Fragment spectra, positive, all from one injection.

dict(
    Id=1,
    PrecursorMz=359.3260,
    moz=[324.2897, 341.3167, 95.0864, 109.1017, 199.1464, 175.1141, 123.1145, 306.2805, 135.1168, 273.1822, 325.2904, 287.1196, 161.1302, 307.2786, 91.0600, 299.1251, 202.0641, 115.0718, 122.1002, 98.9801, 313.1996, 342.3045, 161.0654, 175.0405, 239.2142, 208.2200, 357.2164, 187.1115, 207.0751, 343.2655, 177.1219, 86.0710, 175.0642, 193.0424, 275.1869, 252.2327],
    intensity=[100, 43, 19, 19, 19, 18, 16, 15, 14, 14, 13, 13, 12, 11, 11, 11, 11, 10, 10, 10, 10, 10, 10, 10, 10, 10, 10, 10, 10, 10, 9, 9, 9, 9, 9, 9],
    annotation=["C20H38NO2+ loss of H2O + NH3", "C20H41N2O2+ loss of H2O", "C7H11+", "C8H13+", "", "", "", "C20H36NO+ loss of 2 H2O + NH3", "C10H15+", "", "", "", "", "", "", "", "", "", "", "", "", "", "", "", "", "", "", "", "", "", "C7H17N2O3+ loss of C13H26", "", "", "", "", ""]
)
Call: Ion formula probably C20H43N2O3+. RT = 5.0 min

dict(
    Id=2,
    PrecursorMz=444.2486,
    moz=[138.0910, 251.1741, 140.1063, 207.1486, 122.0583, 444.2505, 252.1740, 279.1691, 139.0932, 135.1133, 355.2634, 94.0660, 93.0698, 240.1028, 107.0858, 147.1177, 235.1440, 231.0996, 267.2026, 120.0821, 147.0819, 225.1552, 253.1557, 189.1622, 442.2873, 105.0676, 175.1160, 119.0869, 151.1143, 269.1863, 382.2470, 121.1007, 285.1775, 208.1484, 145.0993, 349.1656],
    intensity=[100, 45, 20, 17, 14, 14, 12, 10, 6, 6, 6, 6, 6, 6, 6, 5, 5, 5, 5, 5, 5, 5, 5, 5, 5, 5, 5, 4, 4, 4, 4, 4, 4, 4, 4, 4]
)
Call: Low-mass fragments fit 147.1177 C11H15+, 107.0858 C8H11+, 94.0660 C6H8N+, 93.0698 C7H9+. RT = 5.0 min

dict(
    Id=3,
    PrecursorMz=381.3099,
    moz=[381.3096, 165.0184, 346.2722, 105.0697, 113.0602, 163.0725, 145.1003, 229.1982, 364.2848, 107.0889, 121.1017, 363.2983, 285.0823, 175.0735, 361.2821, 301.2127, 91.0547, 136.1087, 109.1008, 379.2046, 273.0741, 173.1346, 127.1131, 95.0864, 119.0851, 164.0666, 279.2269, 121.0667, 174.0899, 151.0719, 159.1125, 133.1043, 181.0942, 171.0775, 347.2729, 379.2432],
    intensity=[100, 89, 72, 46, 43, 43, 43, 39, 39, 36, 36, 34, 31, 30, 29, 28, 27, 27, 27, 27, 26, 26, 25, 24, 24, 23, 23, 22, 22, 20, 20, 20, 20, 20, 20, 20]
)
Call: Ion formula probably C22H41N2O3+. This scan alone may not settle the call. RT = 5.1 min

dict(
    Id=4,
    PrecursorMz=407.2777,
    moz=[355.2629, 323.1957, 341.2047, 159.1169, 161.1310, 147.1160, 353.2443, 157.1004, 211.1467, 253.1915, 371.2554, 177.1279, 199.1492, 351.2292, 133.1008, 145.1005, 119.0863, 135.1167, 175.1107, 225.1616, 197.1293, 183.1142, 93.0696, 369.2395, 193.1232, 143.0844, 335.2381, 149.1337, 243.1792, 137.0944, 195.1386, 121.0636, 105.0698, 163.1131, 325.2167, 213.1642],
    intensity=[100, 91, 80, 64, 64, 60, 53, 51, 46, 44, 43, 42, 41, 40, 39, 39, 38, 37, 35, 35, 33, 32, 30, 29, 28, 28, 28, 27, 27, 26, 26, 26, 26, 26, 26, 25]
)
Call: Ion C24H39O5+, likely [M+H]+ of C24H38O5; structure open. RT = 5.1 min

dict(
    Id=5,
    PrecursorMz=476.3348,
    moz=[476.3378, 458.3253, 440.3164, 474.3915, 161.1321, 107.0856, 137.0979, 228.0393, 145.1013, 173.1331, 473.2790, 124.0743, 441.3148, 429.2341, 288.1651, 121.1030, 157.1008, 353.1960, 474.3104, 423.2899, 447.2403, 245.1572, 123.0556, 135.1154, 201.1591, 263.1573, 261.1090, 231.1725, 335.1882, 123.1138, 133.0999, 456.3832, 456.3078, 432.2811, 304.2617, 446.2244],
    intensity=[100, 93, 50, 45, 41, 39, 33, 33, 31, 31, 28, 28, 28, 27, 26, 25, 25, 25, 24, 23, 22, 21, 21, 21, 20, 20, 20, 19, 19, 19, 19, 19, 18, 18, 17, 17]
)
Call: Ion formula probably C28H46NO5+. RT = 5.4 min

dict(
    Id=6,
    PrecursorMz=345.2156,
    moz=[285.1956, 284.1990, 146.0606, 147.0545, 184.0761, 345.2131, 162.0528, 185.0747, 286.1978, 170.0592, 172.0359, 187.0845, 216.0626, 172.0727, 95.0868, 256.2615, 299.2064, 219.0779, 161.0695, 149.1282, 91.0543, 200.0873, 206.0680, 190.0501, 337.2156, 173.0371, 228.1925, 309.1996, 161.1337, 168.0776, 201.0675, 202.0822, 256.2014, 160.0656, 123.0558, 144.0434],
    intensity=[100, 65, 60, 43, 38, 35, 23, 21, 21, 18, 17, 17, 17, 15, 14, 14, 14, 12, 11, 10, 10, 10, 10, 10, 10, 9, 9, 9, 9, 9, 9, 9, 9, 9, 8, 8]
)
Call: Ranked ion formulas (unconfirmed): C15H29N4O5+ 0.22. Mass differences fit C2H4O2 to 285.1956. Low-mass fragments fit 161.1337 C12H17+, 95.0868 C7H11+, 91.0543 C7H7+. RT = 5.4 min

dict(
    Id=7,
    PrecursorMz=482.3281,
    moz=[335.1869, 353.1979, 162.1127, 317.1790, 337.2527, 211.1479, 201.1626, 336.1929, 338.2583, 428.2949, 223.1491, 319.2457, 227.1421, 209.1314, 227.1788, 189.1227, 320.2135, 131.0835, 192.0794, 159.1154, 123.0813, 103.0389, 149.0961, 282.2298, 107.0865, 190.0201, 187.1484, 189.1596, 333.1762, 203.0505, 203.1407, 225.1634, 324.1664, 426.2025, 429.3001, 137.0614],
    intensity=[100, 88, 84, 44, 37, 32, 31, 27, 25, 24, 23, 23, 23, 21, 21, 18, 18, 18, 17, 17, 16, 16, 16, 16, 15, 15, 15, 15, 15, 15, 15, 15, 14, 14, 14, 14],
    annotation=["", "", "C7H16NO3+", "C16H29O4S+ loss of C11H19N", "C24H33O+ loss of C3H15NO3S", "C16H19+", "C15H21+", "", "", "", "C17H19+", "C21H35S+ loss of C6H13NO4", "C16H19O+", "C16H17+", "C17H23+", "", "", "", "C14H10N+", "C12H15+", "C8H11O+", "C4H7O3+", "C10H13O+", "", "C8H11+", "", "C14H19+", "", "", "", "", "C17H21+", "", "", "C24H45O4S+ loss of C3H3N", ""]
)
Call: Ion C27H48NO4S+, likely [M+H]+ of C27H47NO4S; structure open. Likely class: Steroids and steroid derivatives. This scan alone may not settle the call. RT = 5.5 min.
Structure candidates for C27H47NO4S [M+H]+, most likely first: CSCCNC(=O)CCC(C)C1CCC2C3C(O)CC4CC(O)CCC4(C)C3CC(O)C12C, p=42% | CSCCNC(=O)CCC(C)C1CCC2C3C(O)C(O)C4CC(O)CCC4(C)C3CCC12C, p=8% | none of these, p=50%

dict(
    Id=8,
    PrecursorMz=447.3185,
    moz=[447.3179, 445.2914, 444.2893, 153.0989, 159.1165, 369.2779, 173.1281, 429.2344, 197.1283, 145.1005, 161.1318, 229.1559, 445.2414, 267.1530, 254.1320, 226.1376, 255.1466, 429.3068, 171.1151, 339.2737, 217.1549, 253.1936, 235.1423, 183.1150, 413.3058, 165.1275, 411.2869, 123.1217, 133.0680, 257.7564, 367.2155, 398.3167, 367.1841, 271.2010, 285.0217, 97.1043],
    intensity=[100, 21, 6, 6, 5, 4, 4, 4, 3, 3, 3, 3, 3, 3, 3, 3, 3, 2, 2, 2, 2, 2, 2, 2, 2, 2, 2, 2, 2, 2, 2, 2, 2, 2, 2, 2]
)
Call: Mass differences fit H2O to 429.3068. Low-mass fragments fit 159.1165 C12H15+. RT = 5.6 min

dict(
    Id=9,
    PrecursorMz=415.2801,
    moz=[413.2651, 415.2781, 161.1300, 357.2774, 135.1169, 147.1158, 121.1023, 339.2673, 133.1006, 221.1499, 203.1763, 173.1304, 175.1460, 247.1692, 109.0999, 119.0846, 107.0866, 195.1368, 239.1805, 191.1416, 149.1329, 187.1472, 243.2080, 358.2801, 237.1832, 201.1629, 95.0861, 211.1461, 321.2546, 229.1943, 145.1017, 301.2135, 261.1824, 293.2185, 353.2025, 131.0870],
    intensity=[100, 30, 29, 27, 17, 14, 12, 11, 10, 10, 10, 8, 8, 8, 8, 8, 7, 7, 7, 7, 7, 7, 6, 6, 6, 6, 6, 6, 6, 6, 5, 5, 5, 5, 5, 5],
    annotation=["", "C24H40NaO4+ precursor", "", "", "C10H15+", "C11H15+", "C9H13+", "", "C10H13+", "C12H22NaO2+ loss of C12H18O2", "", "", "", "C16H23O2+ loss of C8H17NaO2", "", "C9H11+", "C8H11+", "", "", "", "C11H17+", "", "", "", "", "", "C7H11+", "", "", "", "C11H13+", "C18H30NaO2+ loss of C6H10O2", "C15H26NaO2+ loss of C9H14O2", "", "", ""]
)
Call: Composition C24H40NaO4+; not identified further. Likely class: Steroids and steroid derivatives. RT = 5.7 min

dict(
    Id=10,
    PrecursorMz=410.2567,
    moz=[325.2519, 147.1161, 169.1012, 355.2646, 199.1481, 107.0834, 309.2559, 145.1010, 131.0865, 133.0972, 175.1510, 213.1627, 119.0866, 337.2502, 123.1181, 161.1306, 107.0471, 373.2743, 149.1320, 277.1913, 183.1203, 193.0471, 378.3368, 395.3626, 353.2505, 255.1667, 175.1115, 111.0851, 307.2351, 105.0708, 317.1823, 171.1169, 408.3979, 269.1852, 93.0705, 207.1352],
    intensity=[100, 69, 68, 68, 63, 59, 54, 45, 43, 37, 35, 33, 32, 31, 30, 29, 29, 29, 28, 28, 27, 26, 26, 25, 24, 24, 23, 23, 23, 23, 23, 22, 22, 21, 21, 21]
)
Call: Low-mass fragments fit 171.1169 C13H15+, 169.1012 C13H13+, 145.1010 C11H13+, 131.0865 C10H11+, 123.1181 C9H15+, 119.0866 C9H11+, 105.0708 C8H9+, 93.0705 C7H9+. RT = 5.8 min

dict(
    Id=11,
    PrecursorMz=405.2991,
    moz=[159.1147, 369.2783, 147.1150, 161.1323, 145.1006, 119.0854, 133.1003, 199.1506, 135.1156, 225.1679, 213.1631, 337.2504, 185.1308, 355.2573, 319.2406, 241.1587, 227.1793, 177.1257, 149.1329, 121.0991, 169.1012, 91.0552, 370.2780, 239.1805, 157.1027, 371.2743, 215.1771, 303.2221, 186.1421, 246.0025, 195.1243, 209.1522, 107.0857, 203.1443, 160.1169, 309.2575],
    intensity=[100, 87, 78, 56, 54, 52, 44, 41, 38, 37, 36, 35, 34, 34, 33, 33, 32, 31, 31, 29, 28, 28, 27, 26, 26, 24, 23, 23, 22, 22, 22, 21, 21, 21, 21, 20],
    annotation=["", "C25H37O2+ loss of 2 H2O", "", "C12H17+", "C11H13+", "C9H11+", "C10H13+", "", "C10H15+", "", "C16H21+ loss of C9H20O4", "C24H33O+ loss of CH8O3", "", "", "C24H31+ loss of CH10O4", "", "C17H23+ loss of C8H18O4", "", "C11H17+", "", "C13H13+", "C7H7+", "", "", "", "", "", "", "", "", "", "C13H21O2+ loss of C12H20O2", "C8H11+", "C14H19O+", "", "C23H33+ loss of C2H8O4"]
)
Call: Composition C25H41O4+; not identified further. Likely class: Steroids and steroid derivatives. RT = 5.9 min

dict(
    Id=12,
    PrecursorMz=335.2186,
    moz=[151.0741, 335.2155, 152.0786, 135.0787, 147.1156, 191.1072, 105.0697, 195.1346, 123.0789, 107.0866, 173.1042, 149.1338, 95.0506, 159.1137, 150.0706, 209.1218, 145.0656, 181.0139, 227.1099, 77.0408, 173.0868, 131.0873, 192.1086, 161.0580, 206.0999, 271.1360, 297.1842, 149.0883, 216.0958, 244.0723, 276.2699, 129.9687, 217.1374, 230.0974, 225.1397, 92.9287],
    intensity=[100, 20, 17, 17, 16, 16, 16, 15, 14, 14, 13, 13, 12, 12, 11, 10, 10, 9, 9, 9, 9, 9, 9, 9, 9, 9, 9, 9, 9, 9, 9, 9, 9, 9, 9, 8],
    annotation=["", "C18H32NaO4+ precursor", "", "C7H12NaO+", "", "", "C8H9+", "C10H20NaO2+ loss of C8H12O2", "C6H12NaO+", "C8H11+", "", "", "", "", "", "", "C10H9O+ loss of C8H23NaO3", "", "", "", "", "", "", "C8H10NaO2+ loss of C10H22O2", "", "", "", "", "", "", "", "", "", "", "", ""]
)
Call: Ion formula probably C18H32NaO4+. This spectrum alone may not be enough to confirm it. RT = 5.9 min

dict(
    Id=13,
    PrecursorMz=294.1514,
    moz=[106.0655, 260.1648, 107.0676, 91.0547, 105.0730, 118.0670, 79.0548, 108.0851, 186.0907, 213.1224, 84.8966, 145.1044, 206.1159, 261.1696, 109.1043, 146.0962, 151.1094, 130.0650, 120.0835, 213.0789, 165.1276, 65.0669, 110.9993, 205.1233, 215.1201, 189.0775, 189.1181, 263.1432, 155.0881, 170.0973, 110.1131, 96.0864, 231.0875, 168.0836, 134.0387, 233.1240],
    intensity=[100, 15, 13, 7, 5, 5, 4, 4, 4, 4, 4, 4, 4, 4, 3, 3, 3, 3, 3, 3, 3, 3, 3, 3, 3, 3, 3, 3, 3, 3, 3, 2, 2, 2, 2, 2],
    annotation=["C7H8N+ loss of C9H16O2S", "C16H22NO2+ loss of H2S", "", "C7H7+", "C5H13S+ loss of C11H11NO2", "", "C6H7+", "", "C12H12NO+ loss of C4H12OS", "", "", "", "", "", "", "", "", "", "", "", "", "", "", "", "", "", "", "", "", "", "", "", "", "", "", ""]
)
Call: Ion C16H24NO2S+, likely [M+H]+ of C16H23NO2S; structure open. This scan alone may not settle the call. RT = 6.0 min

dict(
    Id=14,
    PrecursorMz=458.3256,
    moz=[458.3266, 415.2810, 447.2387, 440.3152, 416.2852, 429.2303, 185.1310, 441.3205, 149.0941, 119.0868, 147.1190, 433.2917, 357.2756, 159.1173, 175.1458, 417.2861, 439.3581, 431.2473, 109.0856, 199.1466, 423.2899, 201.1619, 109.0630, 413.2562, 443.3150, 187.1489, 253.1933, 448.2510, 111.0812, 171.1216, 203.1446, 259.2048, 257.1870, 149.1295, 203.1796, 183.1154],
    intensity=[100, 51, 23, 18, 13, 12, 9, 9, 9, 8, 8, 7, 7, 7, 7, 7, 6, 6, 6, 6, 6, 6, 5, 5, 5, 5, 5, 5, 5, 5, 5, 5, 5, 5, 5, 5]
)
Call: Composition C28H44NO4+; not identified further. This scan alone may not settle the call. RT = 6.1 min

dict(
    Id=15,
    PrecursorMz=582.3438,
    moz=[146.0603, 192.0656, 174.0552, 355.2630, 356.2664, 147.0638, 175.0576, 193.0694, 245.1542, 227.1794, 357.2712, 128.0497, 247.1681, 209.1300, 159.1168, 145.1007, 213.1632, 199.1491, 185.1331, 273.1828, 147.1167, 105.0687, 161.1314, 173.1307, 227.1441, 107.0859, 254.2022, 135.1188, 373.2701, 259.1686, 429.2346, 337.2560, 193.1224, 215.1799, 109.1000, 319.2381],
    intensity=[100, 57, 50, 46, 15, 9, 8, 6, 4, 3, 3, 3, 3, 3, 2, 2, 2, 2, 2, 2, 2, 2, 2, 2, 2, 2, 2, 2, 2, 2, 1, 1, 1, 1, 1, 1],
    annotation=["C9H8NO+", "C10H10NO3+", "C10H8NO2+", "C24H35O2+", "", "", "", "", "C16H21O2+", "", "", "", "", "", "", "", "", "", "", "", "", "", "", "", "", "", "", "", "", "", "", "", "", "", "", ""]
)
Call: Ion C34H48NO7+, likely [M+H]+ of C34H47NO7; structure open. Likely class: Steroids and steroid derivatives. This scan alone may not settle the call. RT = 6.2 min.
Structure candidates for C34H47NO7 [M+H]+, most likely first: CC(CCC(=O)O)C1CCC2C3C(O)CC4CC(OC(=O)CC5C(=O)Nc6ccccc65)CCC4(C)C3CC(O)C12C (in silico), p=15% | none of these, p=85%

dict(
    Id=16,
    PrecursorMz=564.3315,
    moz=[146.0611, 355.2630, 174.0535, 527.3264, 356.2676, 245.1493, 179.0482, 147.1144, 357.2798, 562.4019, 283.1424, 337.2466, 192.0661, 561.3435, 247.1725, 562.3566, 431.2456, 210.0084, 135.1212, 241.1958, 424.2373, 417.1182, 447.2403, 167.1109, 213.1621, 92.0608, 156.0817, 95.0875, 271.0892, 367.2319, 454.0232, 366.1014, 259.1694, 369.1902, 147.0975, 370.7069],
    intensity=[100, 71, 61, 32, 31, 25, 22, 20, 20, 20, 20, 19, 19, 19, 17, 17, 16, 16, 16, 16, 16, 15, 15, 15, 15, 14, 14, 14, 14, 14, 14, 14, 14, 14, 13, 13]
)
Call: Ion formula probably C34H46NO6+. Another ion of the same compound would help confirm this. RT = 6.2 min

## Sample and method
Sample origin: Mus musculus
Mass spectrometer: maXis
Treatment stage: Post-treatment
Time: day after treatment: d17
Method: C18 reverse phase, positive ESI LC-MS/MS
Treatment: drinking water only (control)
Material: feces
